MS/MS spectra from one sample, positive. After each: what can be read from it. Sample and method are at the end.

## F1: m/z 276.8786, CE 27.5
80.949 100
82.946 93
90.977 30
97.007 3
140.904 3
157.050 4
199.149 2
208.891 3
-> Likely inorganic or metal-containing ion. Observed at 50 s.

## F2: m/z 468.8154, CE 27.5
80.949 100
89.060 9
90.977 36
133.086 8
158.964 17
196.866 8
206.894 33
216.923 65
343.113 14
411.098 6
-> Likely inorganic or metal-containing ion. Observed at 50 s.

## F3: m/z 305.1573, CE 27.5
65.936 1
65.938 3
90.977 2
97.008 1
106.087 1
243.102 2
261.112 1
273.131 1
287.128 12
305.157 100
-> Composition C12H26NaO7+; not identified further. Observed at 50 s.

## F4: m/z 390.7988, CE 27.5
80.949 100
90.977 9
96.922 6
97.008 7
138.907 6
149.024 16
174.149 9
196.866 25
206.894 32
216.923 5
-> Likely inorganic or metal-containing ion. Observed at 51 s.

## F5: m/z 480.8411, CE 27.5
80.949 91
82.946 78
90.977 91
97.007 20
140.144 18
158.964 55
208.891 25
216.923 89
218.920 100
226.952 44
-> Likely inorganic or metal-containing ion. Observed at 51 s.

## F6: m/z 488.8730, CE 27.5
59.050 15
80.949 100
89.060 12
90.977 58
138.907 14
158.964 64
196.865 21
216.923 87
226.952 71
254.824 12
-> Likely inorganic or metal-containing ion. Observed at 51 s.

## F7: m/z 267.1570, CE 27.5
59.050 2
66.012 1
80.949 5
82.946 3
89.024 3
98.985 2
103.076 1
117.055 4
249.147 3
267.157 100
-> Neutral losses: H2O to 249.147. Tentative composition C13H24NaO4+. Likely class: Fatty Acyls. Observed at 52 s.

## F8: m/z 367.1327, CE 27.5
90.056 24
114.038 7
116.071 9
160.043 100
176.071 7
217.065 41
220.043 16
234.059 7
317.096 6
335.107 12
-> Neutral losses: CH4O to 335.107. Likely COC(=O)C(NC(=O)Cc1ccccc1)C1NC(C(=O)O)C(C)(C)S1 (C17H22N2O5S, [M+H]+). Likely class: Carboxylic acids and derivatives. Observed at 52 s.
Chance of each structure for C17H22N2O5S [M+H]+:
  COC(=O)C(NC(=O)Cc1ccccc1)C1NC(C(=O)O)C(C)(C)S1 (0.72)
  not listed (0.28)

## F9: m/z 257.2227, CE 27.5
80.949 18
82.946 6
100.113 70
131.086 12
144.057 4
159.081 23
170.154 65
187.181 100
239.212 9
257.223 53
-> Likely formula C14H28N2O2 ([M+H]+, ion C14H29N2O2+). The spectrum may be mixed. Observed at 52 s.
Chance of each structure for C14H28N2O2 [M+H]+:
  N-[6-(butanoylamino)hexyl]butanamide, CCCC(=O)NCCCCCCNC(=O)CCC (0.30)
  not listed (0.70)

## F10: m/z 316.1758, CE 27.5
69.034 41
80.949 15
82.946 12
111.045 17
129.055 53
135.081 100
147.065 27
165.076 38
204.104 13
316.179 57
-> Low-mass fragments fit 165.076 C6H13O5+, 135.081 C9H11O+, 129.055 C6H9O3+. No formula scored well. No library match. Observed at 52 s.

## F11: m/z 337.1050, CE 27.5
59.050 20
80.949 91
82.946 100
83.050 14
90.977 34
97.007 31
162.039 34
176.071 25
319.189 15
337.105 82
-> Composition C15H22KO6+; not identified further. Another ion of the same compound would help confirm this. Observed at 52 s.

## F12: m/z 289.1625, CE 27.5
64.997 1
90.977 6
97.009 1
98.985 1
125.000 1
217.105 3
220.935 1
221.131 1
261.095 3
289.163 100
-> Tentative composition C12H26NaO6+. Observed at 53 s.

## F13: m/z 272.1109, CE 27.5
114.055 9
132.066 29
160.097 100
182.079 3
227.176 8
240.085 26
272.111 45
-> Neutral losses: CH4O to 240.085. Low-mass fragments fit 160.097 C7H14NO3+, 132.066 C5H10NO3+, 114.055 C5H8NO2+. Formula candidates: C10H19NNaO6+ 0.47. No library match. Observed at 53 s.

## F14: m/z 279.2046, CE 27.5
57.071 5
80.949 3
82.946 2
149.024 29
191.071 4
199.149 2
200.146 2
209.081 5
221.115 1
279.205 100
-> Composition C14H28N2NaO2+; not identified further. Another ion of the same compound would help confirm this. The spectrum may be mixed. Observed at 53 s.

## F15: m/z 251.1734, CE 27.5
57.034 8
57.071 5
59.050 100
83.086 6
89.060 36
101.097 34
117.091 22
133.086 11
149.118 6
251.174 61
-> Low-mass fragments fit 117.091 C6H13O2+, 101.097 C6H13O+, 89.060 C4H9O2+. Commonly read as 89.060 (polyethylene glycol unit), though other structures fit. No formula scored well. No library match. The spectrum may be mixed. Observed at 53 s.

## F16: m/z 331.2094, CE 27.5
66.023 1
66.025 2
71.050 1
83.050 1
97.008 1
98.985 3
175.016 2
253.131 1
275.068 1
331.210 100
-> Composition C15H32NaO6+; not identified further. Another ion of the same compound would help confirm this. Observed at 53 s.

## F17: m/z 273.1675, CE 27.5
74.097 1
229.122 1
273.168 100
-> Composition C12H26NaO5+; not identified further. Another ion of the same compound would help confirm this. Observed at 54 s.

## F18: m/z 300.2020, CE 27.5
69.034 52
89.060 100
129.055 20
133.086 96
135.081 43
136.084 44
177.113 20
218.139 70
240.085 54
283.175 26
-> Tentative composition C12H30NO7+. Another ion of the same compound would help confirm this. The spectrum may be mixed. Observed at 54 s.

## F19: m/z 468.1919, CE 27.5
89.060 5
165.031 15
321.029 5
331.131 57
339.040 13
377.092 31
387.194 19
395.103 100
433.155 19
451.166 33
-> Neutral losses: NH3 to 451.166, H2O + NH3 to 433.155. Low-mass fragments fit 89.060 C4H9O2+. No formula scored well. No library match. Observed at 54 s.

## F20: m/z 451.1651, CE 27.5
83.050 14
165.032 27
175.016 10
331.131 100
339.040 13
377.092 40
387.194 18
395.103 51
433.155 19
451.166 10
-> Neutral losses: H2O to 433.155, C4H8 to 395.103. Low-mass fragments fit 83.050 C5H7O+. Formula candidates: C19H33O8P2+ 0.89. Top candidate: [M+H]+ of C19H32O8P2. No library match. Observed at 54 s.

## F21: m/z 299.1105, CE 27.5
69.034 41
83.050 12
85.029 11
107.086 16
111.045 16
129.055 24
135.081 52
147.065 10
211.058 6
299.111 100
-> Likely formula C12H20O7 ([M+Na]+, ion C12H20NaO7+). The spectrum may be mixed. Observed at 55 s.
Chance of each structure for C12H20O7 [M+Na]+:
  3R-[3R-(3R-Hydroxybutyryloxy)-butyryloxy)buteric acid, CC(O)CC(=O)OC(C)CC(=O)OC(C)CC(=O)O (0.49)
  not listed (0.51)

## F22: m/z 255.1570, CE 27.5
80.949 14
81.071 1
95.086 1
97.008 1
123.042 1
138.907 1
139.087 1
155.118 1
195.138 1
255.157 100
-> No formula scored well. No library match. Observed at 55 s.

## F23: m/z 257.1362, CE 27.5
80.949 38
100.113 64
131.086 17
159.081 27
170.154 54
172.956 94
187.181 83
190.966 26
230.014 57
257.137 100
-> Low-mass fragments fit 131.086 C10H11+, 100.113 C6H14N+. No formula scored well. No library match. The spectrum may be mixed. Observed at 55 s.

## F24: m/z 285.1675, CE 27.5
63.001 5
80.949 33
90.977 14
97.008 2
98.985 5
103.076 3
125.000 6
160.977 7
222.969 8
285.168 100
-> Tentative composition C13H26NaO5+. Another ion of the same compound would help confirm this. The spectrum may be mixed. Observed at 55 s.

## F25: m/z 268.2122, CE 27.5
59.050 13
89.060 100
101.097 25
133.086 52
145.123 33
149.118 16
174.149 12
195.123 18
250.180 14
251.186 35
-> Neutral losses: NH3 to 251.186. Likely Tetraethyleneglycol monobutyl ether, CCCCOCCOCCOCCOCCO (C12H26O5, [M+NH4]+). Likely class: Organooxygen compounds. The spectrum may be mixed. Observed at 56 s.
Chance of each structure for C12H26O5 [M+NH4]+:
  Tetraethyleneglycol monobutyl ether, CCCCOCCOCCOCCOCCO (0.87)
  not listed (0.13)

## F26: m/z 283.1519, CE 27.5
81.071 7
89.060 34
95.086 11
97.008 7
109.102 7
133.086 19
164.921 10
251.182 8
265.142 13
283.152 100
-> Neutral losses: H2O to 265.142. Tentative composition C13H24NaO5+. The spectrum may be mixed. Observed at 56 s.

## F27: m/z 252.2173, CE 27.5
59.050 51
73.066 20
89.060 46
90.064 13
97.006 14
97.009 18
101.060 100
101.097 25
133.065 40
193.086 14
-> Likely formula C12H26O4 ([M+NH4]+, ion C12H30NO4+). Likely class: Organooxygen compounds. A better scan would help confirm this. The spectrum may be mixed. Observed at 57 s.

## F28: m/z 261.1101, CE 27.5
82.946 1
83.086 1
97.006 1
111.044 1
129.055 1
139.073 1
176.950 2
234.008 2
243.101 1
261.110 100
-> Low-mass fragments fit 129.055 C6H9O3+, 111.044 C6H7O2+. No formula scored well. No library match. Observed at 57 s.

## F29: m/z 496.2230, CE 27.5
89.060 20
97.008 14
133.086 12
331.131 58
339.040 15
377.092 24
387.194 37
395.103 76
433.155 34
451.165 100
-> Neutral losses: C2H7N to 451.165. Low-mass fragments fit 133.086 C6H13O3+, 89.060 C4H9O2+. Commonly read as 89.060 (polyethylene glycol unit), though other structures fit. Formula candidates: C21H40NO8P2+ 0.59. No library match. Observed at 57 s.

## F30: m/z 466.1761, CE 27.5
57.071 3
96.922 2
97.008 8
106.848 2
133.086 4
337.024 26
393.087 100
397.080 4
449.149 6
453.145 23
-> Formula candidates: C19H34NO8P2+ 0.36. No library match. Observed at 57 s.

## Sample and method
Organism: Homo sapiens
Acquired on: Thermo Q Exactive Orbitrap
Method: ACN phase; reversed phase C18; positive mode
Strain: TERT-hWA
Time: day 0
Material: Adipocyte spheroids
Treatment: adipogenic differentiation cocktail
Extract: ACN phase
Data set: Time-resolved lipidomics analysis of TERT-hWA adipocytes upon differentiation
